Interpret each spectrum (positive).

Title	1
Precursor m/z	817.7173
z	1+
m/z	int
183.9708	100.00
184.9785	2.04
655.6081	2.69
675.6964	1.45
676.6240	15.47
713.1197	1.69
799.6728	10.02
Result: Ion formula probably C47H98N2O6P+. This scan alone may not settle the call. Much of the strong signal is not assigned to this ion. Observed at 1498 s.

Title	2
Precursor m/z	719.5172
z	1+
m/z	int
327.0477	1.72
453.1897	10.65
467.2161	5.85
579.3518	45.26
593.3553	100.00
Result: Ion formula probably C46H72O4P+. This scan alone may not settle the call. Much of the strong signal is not assigned to this ion. Observed at 1496 s.

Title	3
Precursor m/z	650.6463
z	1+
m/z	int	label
95.0856	2.86
97.1015	1.86
109.1012	2.80
111.1171	1.12
123.1171	1.48
131.0859	3.83
254.2852	1.42
266.2851	20.94	C18H36N+
284.2957	42.29	C18H38NO+
302.3063	9.21	C18H40NO2+
349.3476	2.80
366.3737	3.80
614.6257	7.17	C42H80NO+ loss of 2 H2O
632.6357	100.00	C42H82NO2+ loss of H2O
650.6444	2.99	C42H84NO3+ (precursor)
Result: Tentatively the lipid Cer 42:1;O2 (C42H83NO3, [M+H]+). Estimated probability 0.67. Observed at 1500 s.

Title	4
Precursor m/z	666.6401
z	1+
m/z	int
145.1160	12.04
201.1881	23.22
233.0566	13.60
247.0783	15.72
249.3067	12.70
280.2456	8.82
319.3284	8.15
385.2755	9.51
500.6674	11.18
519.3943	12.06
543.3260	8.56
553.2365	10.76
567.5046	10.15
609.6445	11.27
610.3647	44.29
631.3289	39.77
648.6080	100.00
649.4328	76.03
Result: Ion formula probably C42H84NO4+. Much of the strong signal is not assigned to this ion. Observed at 1512 s.

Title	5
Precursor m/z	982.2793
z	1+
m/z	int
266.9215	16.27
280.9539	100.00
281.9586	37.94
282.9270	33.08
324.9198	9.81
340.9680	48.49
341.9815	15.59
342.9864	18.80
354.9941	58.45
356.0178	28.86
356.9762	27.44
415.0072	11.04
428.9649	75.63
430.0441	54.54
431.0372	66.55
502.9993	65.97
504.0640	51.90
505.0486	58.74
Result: Likely siloxane background ion. This scan alone may not settle the call. Estimated probability 0.93. Observed at 1491 s.

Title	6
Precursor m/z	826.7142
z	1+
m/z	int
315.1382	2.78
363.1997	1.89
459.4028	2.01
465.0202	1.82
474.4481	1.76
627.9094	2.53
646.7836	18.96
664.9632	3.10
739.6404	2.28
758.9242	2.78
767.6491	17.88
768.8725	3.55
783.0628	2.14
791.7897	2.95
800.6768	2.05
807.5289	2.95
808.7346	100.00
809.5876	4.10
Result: Ion formula probably C49H96NO8+. This scan alone may not settle the call. Much of the strong signal is not assigned to this ion. Observed at 1509 s.

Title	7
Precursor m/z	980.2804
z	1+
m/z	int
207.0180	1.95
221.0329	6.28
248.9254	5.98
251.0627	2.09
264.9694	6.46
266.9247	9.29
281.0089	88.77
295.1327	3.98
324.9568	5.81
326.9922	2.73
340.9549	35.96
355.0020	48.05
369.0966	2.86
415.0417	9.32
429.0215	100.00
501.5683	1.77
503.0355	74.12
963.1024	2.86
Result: Likely siloxane background ion. This scan alone may not settle the call. Estimated probability 0.93. Observed at 1490 s.

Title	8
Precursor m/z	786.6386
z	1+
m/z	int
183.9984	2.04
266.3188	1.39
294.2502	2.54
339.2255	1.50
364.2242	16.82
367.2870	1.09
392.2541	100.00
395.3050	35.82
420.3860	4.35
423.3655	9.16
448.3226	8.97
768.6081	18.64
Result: Ion formula C45H89NO7P+; adduct and structure open. This scan alone may not settle the call. Observed at 1503 s.

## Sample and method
Organism: Homo sapiens
Acquired on: LTQ Orbitrap Velos
Study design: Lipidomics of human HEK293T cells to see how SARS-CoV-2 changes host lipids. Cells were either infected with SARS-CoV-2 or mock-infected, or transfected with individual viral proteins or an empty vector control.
Strain: HEK293T-ACE2
Material: cells
Treatment: mock infection
Project: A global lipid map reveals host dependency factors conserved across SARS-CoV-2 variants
